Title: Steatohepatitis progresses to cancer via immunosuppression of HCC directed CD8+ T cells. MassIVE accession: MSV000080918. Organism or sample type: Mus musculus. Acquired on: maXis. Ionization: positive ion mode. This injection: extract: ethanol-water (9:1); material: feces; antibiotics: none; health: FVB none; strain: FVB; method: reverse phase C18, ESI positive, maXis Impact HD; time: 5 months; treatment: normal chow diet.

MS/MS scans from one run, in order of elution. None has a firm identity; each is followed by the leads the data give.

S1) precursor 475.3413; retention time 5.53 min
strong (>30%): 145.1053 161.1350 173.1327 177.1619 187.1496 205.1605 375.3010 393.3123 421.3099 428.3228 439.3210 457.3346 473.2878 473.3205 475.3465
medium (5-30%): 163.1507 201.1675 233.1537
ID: Tentative composition C29H47O5+.

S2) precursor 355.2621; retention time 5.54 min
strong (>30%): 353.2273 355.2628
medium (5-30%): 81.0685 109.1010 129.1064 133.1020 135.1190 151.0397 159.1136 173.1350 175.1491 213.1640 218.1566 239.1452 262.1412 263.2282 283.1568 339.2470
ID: Tentative composition C24H35O2+. A better scan would help confirm this.

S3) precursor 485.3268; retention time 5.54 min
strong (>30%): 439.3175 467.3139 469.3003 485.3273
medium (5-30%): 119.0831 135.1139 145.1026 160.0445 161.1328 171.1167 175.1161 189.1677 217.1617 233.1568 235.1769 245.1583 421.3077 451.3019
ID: Ion formula C30H45O5+; adduct and structure open. A better scan would help confirm this. Some main peaks are unassigned, so the spectrum may be mixed.

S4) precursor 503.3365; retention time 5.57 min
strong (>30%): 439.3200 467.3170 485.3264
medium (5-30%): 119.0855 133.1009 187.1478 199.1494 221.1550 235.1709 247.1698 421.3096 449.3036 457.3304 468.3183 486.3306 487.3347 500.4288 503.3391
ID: Ion formula C30H47O6+; adduct and structure open. A better scan would help confirm this. (p = 0.93).
Peaks: 119.0855 = C9H11+; 133.1009 = C10H13+; 199.1494 = C15H19+; 221.1550 = C14H21O2+; 235.1709 = C15H23O2+; 247.1698 = C16H23O2+; 467.3170 = C30H43O4+ (loss of 2 H2O); 485.3264 = C30H45O5+ (loss of H2O); 503.3391 = C30H47O6+ precursor

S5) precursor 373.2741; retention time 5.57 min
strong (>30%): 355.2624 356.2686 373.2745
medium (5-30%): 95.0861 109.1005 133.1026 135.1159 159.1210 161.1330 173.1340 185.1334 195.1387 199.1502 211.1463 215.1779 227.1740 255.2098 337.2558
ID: Ion formula C24H37O3+; adduct and structure open.

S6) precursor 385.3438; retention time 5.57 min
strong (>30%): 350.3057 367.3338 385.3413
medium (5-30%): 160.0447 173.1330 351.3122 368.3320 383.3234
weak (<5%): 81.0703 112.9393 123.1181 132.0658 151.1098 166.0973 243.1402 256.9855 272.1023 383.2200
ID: Precursor loses H2O to 367.3338. Tentative formulas, best first: C22H45N2O3+ (47% of fragment height). Top candidate: [M+H]+ of C22H44N2O3. Assuming C22H45N2O3+: fragment formulas: 367.3338 C22H43N2O2+, 350.3057 C22H40NO2+, 173.1330 C13H17+, 123.1181 C9H15+.

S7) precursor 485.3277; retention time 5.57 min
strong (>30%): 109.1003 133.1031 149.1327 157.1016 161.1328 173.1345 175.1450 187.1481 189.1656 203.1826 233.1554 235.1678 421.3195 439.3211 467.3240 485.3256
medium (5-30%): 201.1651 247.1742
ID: Ion formula C30H45O5+; adduct and structure open.

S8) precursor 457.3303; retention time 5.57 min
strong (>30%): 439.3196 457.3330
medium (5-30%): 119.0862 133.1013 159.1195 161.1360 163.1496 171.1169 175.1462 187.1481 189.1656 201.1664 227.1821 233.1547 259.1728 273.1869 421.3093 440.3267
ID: Ion formula C29H45O4+; adduct and structure open. A better scan would help confirm this.

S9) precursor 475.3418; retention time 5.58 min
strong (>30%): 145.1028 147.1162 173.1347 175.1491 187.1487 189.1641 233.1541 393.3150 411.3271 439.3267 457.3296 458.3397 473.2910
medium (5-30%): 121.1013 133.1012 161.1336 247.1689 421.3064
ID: Tentative composition C29H47O5+.

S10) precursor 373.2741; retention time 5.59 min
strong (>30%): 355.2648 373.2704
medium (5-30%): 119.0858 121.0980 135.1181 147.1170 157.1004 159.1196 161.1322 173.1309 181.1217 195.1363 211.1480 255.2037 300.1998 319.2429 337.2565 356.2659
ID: Precursor loses H2O to 355.2648. Tentative formulas, best first: C24H37O3+ (42% of fragment height). Assuming C24H37O3+: fragments: 355.2648 C24H35O2+, 319.2429 C24H31+, 211.1480 C16H19+, 147.1170 C11H15+, 135.1181 C10H15+, 119.0858 C9H11+.

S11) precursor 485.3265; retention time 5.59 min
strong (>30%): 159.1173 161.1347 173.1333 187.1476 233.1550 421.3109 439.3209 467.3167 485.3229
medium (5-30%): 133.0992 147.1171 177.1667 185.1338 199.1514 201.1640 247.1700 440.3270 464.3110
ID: Precursor loses H2O to 467.3167, CH2O2 to 439.3209, CH2O2 + H2O to 421.3109. Low-mass fragments fit 173.1333 C13H17+, 159.1173 C12H15+, 147.1171 C11H15+. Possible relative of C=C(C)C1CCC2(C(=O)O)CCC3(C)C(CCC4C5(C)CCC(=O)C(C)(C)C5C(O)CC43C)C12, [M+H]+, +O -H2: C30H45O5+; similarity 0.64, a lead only.

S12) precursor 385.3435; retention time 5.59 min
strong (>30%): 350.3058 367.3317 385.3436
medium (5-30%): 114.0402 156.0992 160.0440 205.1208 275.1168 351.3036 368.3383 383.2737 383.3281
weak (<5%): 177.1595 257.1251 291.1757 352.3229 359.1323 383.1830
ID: Tentative composition C22H45N2O3+. (p = 0.82).
Peaks: 350.3058 = C22H40NO2+ (loss of H2O + NH3); 351.3036 = C21H39N2O2+ (loss of CH6O); 367.3317 = C22H43N2O2+ (loss of H2O); 385.3436 = C22H45N2O3+ precursor

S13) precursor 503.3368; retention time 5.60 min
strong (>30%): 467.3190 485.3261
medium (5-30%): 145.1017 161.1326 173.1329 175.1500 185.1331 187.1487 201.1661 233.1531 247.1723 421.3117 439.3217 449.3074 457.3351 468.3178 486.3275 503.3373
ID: Ion C30H47O6+, likely [M+H]+ of C30H46O6; structure open. (p = 0.89).
Peaks: 145.1017 = C11H13+; 161.1326 = C12H17+; 173.1329 = C13H17+; 175.1500 = C13H19+; 185.1331 = C14H17+; 187.1487 = C14H19+; 421.3117 = C29H41O2+ (loss of CH6O4); 439.3217 = C29H43O3+ (loss of CH2O2 + H2O); 449.3074 = C30H41O3+ (loss of 3 H2O); 457.3351 = C29H45O4+ (loss of CH2O2); 467.3190 = C30H43O4+ (loss of 2 H2O); 485.3261 = C30H45O5+ (loss of H2O); 503.3373 = C30H47O6+ precursor

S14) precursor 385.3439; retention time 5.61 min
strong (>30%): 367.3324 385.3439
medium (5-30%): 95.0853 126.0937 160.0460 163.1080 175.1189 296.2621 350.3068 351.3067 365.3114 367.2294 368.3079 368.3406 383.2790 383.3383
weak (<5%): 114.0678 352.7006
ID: Tentative composition C22H45N2O3+. (p = 0.83).
Peaks: 95.0853 = C7H11+; 163.1080 = C6H15N2O3+; 350.3068 = C22H40NO2+ (loss of H2O + NH3); 367.3324 = C22H43N2O2+ (loss of H2O); 385.3439 = C22H45N2O3+ precursor

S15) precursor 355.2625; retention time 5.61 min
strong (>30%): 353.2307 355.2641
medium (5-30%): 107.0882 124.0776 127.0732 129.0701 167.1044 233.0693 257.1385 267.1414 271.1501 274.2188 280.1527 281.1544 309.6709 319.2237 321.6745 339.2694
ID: Tentative composition C24H35O2+. A better scan would help confirm this. Some main peaks are unassigned, so the spectrum may be mixed.

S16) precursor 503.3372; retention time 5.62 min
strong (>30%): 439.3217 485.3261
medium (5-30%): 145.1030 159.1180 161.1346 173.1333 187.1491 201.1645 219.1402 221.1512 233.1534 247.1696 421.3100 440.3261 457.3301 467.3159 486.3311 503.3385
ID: Ion C30H47O6+, likely [M+H]+ of C30H46O6; structure open. Class: Prenol lipids. (p = 0.89).
Peaks: 159.1180 = C12H15+; 173.1333 = C13H17+; 187.1491 = C14H19+; 201.1645 = C15H21+; 219.1402 = C14H19O2+; 233.1534 = C15H21O2+; 247.1696 = C16H23O2+; 421.3100 = C29H41O2+ (loss of CH6O4); 439.3217 = C29H43O3+ (loss of CH2O2 + H2O); 467.3159 = C30H43O4+ (loss of 2 H2O); 485.3261 = C30H45O5+ (loss of H2O); 503.3385 = C30H47O6+ precursor

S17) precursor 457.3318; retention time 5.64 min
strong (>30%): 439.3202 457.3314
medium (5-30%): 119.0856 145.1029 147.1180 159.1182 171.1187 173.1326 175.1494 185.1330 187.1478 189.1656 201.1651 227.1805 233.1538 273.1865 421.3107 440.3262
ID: Ion C29H45O4+, likely [M+H]+ of C29H44O4; structure open. (p = 0.79).
Peaks: 119.0856 = C9H11+; 145.1029 = C11H13+; 147.1180 = C11H15+; 159.1182 = C12H15+; 171.1187 = C13H15+; 173.1326 = C13H17+; 175.1494 = C13H19+; 185.1330 = C14H17+; 189.1656 = C14H21+; 201.1651 = C15H21+; 227.1805 = C17H23+; 233.1538 = C15H21O2+; 273.1865 = C18H25O2+; 421.3107 = C29H41O2+ (loss of 2 H2O); 457.3314 = C29H45O4+ precursor
Structure candidates for C29H44O4 [M+H]+, most likely first: 30-Norhederagenin, C=C1CCC2(C(=O)O)CCC3(C)C(=CCC4C5(C)CCC(O)C(C)(CO)C5CCC43C)C2C1, p=0.22; something else, p=0.78

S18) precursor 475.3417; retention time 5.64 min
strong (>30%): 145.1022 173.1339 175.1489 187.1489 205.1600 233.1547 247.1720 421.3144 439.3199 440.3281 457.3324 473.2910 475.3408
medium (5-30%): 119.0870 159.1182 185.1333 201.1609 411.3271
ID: Precursor loses H2O to 457.3324, CH2O2 + H2O to 411.3271. Low-mass fragments fit 173.1339 C13H17+, 159.1182 C12H15+, 145.1022 C11H13+, 119.0870 C9H11+.

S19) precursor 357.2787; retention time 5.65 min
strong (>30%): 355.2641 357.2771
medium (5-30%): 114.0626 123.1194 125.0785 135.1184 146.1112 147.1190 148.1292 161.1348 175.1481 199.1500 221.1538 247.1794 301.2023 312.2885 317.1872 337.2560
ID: Low-mass fragments fit 135.1184 C10H15+.

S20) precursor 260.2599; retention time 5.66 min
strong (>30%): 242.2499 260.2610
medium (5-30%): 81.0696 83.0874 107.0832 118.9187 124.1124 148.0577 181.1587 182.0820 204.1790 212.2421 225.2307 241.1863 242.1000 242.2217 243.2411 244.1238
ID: Tentative composition C15H34NO2+. A better scan would help confirm this.

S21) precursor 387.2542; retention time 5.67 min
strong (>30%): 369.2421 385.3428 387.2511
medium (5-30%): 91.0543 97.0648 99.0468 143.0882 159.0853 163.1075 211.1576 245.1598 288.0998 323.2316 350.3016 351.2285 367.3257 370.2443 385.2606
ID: Low-mass fragments fit 91.0543 C7H7+.

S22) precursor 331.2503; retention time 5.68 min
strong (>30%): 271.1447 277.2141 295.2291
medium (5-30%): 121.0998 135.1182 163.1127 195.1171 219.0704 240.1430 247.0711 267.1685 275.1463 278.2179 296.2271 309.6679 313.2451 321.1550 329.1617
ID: Tentative composition C18H35O5+. A better scan would help confirm this.

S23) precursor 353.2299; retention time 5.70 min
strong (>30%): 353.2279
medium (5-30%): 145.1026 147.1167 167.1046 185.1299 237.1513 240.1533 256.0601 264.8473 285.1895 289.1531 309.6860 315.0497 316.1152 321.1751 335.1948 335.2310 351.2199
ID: Low-mass fragments fit 147.1167 C11H15+, 145.1026 C11H13+.

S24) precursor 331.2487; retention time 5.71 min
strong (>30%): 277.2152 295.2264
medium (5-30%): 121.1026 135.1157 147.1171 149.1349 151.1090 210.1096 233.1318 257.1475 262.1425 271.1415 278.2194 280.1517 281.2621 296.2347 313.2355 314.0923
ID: Tentative composition C18H35O5+.

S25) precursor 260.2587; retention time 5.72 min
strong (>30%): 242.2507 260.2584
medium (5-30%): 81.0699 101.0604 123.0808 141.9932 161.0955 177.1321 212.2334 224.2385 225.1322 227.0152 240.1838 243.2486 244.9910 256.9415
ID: Tentative composition C15H34NO2+. A better scan would help confirm this.
